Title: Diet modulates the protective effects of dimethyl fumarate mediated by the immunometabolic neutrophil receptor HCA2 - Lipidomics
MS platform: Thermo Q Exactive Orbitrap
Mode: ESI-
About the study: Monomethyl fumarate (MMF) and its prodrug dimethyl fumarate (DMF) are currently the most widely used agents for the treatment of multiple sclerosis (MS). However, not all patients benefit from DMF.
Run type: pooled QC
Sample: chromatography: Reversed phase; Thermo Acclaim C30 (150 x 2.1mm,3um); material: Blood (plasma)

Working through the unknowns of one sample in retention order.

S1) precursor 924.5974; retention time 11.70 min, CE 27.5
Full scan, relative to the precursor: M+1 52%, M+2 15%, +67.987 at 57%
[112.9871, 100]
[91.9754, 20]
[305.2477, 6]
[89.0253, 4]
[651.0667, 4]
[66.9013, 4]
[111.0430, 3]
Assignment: Best ion formula, uncertain: C48H88NNaO12P-. Another ion of the same compound would help confirm this.

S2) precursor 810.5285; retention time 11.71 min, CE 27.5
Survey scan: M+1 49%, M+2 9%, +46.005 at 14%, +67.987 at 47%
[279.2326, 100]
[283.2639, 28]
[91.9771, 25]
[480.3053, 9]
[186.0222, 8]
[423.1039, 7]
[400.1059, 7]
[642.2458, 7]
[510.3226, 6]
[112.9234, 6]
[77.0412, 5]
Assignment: Probably PS 38:4, C44H78NO10P, as [M-H]-.
Peaks: 510.3226 C24H49NO8P-; 283.2639 C18H35O2-; 279.2326 C18H31O2-

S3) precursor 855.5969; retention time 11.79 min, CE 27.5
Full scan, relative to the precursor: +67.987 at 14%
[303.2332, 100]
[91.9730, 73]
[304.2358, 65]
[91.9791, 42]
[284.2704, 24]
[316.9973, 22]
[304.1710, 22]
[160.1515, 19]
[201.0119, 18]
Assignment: Probably PC 38:4, C46H84NO8P, as [M+HCOO]-. What was isolated is the M+1 isotope of that ion.
